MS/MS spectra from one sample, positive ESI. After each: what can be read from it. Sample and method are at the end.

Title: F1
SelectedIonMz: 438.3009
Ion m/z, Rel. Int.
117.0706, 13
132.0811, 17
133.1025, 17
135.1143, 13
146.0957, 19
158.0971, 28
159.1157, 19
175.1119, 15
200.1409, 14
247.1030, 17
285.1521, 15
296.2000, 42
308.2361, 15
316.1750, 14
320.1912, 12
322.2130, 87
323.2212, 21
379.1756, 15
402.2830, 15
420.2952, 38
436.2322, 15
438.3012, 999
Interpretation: By mass alone: 158.0971 C11H12N+, 133.1025 C10H13+, 132.0811 C9H10N+, 117.0706 C9H9+. RT = 3.2 min

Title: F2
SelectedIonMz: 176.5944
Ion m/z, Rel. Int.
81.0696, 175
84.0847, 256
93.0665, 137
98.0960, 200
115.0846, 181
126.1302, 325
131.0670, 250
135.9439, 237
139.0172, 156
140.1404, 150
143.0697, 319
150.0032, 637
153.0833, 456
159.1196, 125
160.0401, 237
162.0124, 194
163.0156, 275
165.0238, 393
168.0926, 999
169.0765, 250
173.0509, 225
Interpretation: Unknown. RT = 3.3 min

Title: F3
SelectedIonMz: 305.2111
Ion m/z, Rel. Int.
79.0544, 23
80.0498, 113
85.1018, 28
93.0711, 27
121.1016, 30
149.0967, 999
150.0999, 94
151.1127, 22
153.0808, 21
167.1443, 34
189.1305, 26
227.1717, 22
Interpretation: C19H29O3+; most likely C19H28O3 as [M+H]+. No structure assigned. RT = 3.3 min.
Peak assignments: 149.0967 C10H13O+

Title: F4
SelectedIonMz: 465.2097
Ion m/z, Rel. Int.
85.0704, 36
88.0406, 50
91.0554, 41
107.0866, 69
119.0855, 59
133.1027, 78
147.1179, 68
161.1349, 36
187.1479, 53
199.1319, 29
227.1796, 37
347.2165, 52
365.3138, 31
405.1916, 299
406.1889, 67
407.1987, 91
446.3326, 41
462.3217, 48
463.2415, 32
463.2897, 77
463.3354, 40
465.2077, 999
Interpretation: By mass alone: 147.1179 C11H15+, 119.0855 C9H11+, 107.0866 C8H11+, 91.0554 C7H7+, 88.0406 C3H6NO2+. RT = 3.3 min

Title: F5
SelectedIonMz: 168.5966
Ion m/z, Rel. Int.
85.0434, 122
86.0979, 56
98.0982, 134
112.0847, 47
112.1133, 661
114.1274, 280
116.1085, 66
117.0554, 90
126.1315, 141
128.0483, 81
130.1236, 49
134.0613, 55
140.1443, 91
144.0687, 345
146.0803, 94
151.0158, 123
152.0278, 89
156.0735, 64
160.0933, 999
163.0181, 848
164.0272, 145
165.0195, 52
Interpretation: No annotation. RT = 3.3 min

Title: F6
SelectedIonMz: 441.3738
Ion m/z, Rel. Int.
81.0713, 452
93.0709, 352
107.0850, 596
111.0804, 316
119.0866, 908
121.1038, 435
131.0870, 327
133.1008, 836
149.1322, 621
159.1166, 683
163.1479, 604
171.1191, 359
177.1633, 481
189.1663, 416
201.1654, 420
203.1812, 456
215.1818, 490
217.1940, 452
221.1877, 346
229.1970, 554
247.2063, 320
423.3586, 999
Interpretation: By mass alone: 163.1479 C12H19+, 159.1166 C12H15+, 149.1322 C11H17+, 133.1008 C10H13+, 119.0866 C9H11+, 107.0850 C8H11+, 93.0709 C7H9+. RT = 3.4 min

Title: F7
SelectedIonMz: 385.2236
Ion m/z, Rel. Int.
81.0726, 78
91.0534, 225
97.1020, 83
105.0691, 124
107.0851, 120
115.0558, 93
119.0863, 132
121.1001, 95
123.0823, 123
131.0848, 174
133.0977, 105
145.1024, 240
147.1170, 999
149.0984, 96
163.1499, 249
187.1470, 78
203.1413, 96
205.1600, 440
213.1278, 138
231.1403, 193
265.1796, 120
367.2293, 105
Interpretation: C20H33O7+; most likely C20H32O7 as [M+H]+. No structure assigned. RT = 3.4 min.
Peak assignments: 265.1796 C16H25O3+; 205.1600 C14H21O+; 147.1170 C11H15+; 145.1024 C11H13+; 119.0863 C9H11+; 107.0851 C8H11+; 97.1020 C7H13+

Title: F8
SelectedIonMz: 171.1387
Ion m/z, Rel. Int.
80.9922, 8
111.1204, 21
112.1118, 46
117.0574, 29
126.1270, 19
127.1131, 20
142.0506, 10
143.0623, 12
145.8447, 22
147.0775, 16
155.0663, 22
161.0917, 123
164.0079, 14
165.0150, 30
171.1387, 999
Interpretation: Ion formula probably C10H19O2+. A better scan would help confirm this. RT = 3.4 min

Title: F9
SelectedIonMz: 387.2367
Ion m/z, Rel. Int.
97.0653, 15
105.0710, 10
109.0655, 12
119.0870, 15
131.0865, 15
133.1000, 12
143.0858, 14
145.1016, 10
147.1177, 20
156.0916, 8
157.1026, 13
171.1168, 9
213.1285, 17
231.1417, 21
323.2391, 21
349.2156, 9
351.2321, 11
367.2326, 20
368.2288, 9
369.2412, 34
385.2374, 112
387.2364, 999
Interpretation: Precursor loses HF to 367.2326. By mass alone: 171.1168 C13H15+, 157.1026 C12H13+, 147.1177 C11H15+, 145.1016 C11H13+, 143.0858 C11H11+, 131.0865 C10H11+, 109.0655 C7H9O+, 105.0710 C8H9+, 97.0653 C6H9O+. RT = 3.4 min

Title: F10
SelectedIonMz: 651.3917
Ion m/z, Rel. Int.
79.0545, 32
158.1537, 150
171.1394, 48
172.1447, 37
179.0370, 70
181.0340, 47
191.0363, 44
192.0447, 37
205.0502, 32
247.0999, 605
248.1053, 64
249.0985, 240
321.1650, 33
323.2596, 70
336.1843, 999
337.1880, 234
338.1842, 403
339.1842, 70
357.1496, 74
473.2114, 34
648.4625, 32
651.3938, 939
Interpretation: Ion formula probably C30H60NaO13+. Another ion of the same compound would help confirm this. RT = 3.5 min

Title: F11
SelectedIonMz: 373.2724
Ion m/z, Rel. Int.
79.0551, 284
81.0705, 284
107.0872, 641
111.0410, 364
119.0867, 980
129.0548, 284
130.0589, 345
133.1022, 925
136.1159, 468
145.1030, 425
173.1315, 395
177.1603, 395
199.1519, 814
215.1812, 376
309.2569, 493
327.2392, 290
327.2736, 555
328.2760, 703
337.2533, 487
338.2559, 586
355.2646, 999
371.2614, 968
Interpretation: The ion is C24H37O3+. A better scan would help confirm this. RT = 3.6 min

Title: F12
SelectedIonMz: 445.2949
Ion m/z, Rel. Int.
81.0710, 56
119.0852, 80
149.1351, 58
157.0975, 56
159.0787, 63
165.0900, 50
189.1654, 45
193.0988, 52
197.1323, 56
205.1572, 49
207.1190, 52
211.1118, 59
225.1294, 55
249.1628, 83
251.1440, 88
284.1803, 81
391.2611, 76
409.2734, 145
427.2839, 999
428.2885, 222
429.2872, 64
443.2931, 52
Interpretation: C27H41O5+; most likely C27H40O5 as [M+H]+. No structure assigned. RT = 3.6 min.
Peak assignments: 427.2839 C27H39O4+; 409.2734 C27H37O3+; 225.1294 C16H17O+; 211.1118 C15H15O+; 197.1323 C15H17+; 189.1654 C14H21+; 119.0852 C9H11+; 81.0710 C6H9+

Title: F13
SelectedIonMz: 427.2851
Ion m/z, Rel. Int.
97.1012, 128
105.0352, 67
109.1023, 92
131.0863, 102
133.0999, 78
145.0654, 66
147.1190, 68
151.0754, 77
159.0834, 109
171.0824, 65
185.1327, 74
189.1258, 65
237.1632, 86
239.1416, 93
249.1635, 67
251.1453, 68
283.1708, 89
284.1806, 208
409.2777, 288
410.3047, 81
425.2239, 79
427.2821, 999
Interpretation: By mass alone: 131.0863 C10H11+, 109.1023 C8H13+, 97.1012 C7H13+. RT = 3.7 min

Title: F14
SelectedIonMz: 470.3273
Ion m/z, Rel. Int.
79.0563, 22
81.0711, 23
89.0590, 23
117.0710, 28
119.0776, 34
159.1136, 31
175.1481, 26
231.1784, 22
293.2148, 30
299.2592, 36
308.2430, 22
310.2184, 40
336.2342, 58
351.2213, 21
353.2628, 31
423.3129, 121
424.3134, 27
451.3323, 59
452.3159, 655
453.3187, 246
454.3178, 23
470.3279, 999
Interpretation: Ion formula probably C29H44NO4+. A better scan would help confirm this. RT = 3.7 min.
Peak assignments: 470.3279 C29H44NO4+ precursor; 452.3159 C29H42NO3+; 423.3129 C28H41NO2+•; 336.2342 C23H30NO+; 310.2184 C21H28NO+; 299.2592 C18H35O3+; 117.0710 C9H9+

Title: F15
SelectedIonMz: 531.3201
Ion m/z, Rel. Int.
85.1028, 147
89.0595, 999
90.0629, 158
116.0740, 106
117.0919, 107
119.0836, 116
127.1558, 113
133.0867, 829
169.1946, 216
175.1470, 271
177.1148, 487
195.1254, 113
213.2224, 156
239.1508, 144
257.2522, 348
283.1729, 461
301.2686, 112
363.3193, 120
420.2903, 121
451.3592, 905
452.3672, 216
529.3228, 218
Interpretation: Ion formula probably C24H51O10S+. A better scan would help confirm this. RT = 3.8 min

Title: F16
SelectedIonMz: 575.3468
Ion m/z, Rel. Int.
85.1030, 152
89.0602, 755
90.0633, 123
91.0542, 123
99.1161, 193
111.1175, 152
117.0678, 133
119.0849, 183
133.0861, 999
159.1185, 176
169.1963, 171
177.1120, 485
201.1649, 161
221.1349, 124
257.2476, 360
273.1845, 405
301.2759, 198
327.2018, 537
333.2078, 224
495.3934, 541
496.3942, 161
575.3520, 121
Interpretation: [M+H]+ of C26H54O11S; a weak lead is CCCCCCCCCCCCOCCOCCOCCOCCOCCOCCOCCOS(=O)(=O)O or something close to it. RT = 3.8 min.
Possible structures for C26H54O11S [M+H]+ (probability): 64% CCCCCCCCCCCCOCCOCCOCCOCCOCCOCCOCCOS(=O)(=O)O; 36% other
Peak assignments: 495.3934 C26H55O8+; 327.2018 C14H31O8+; 301.2759 C18H37O3+; 273.1845 C18H25O2+; 257.2476 C16H33O2+; 201.1649 C15H21+; 177.1120 C8H17O4+; 169.1963 C12H25+; 133.0861 C6H13O3+; 111.1175 C8H15+; 91.0542 C7H7+; 89.0602 C4H9O2+

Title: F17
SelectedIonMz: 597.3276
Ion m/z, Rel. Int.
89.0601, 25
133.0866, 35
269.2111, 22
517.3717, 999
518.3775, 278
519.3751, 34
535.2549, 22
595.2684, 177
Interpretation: [M+Na]+ of C26H54O11S; a weak lead is CCCCCCCCCCCCOCCOCCOCCOCCOCCOCCOCCOS(=O)(=O)O or something close to it. Another ion of the same compound would help confirm this. RT = 3.8 min.
Peak assignments: 517.3717 C26H54NaO8+

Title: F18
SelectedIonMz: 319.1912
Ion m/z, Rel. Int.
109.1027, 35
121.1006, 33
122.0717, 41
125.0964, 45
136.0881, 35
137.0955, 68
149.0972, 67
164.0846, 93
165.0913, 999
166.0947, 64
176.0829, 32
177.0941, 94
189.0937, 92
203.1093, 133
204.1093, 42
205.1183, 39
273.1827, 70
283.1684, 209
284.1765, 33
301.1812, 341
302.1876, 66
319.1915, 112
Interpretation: C19H27O4+; most likely C19H26O4 as [M+H]+. No structure assigned. A better scan would help confirm this. RT = 3.9 min.
Peak assignments: 319.1915 C19H27O4+ precursor; 301.1812 C19H25O3+; 165.0913 C10H13O2+; 149.0972 C10H13O+; 125.0964 C8H13O+

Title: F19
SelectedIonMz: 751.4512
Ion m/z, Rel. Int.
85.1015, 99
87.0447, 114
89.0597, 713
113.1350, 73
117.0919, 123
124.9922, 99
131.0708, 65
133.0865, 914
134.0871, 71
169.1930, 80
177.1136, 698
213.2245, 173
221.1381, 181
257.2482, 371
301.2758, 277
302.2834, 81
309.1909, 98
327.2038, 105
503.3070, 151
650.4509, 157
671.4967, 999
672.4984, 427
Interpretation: Ion formula probably C34H71O15S+. RT = 3.9 min.
Possible structures for C34H70O15S [M+H]+ (probability): 30% CCCCCCCCCCCCOCCOCCOCCOCCOCCOCCOCCOCCOCCOCCOCCOS(=O)(=O)O; 70% other
Peak assignments: 671.4967 C34H71O12+; 503.3070 C22H47O12+; 327.2038 C14H31O8+; 301.2758 C18H37O3+; 257.2482 C16H33O2+; 221.1381 C10H21O5+; 177.1136 C8H17O4+; 133.0865 C6H13O3+; 131.0708 C6H11O3+; 117.0919 C6H13O2+; 89.0597 C4H9O2+; 87.0447 C4H7O2+; 85.1015 C6H13+

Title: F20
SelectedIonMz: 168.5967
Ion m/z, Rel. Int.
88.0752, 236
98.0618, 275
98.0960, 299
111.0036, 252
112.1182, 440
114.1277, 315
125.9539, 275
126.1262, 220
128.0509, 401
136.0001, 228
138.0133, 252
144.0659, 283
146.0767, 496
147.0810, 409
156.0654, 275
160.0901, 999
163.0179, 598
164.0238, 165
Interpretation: Unknown. RT = 3.9 min

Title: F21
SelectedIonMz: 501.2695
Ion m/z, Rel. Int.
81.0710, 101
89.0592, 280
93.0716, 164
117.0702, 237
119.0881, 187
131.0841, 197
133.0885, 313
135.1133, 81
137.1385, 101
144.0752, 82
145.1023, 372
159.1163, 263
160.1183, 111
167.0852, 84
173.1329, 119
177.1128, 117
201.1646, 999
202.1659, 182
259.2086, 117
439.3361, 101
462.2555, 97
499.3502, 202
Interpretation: Ion formula probably C25H41O10+. RT = 3.9 min.
Peak assignments: 201.1646 C15H21+; 177.1128 C8H17O4+; 173.1329 C13H17+; 167.0852 C13H11+; 145.1023 C11H13+; 117.0702 C9H9+; 89.0592 C4H9O2+; 81.0710 C6H9+

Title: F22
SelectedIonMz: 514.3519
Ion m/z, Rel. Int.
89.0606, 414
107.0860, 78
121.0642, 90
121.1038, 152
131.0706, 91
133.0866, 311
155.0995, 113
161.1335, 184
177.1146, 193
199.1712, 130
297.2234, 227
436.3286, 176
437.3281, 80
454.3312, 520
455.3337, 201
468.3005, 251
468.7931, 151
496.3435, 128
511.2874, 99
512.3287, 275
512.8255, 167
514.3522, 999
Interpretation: Ion formula probably C31H48NO5+. A better scan would help confirm this. RT = 3.9 min

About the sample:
Source: Homo sapiens
Mass spectrometer: maXis
Preparation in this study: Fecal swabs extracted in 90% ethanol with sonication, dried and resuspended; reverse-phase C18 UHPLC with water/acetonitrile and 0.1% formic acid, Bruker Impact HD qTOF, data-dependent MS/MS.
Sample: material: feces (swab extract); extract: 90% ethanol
Data set: AMG 500 09202016
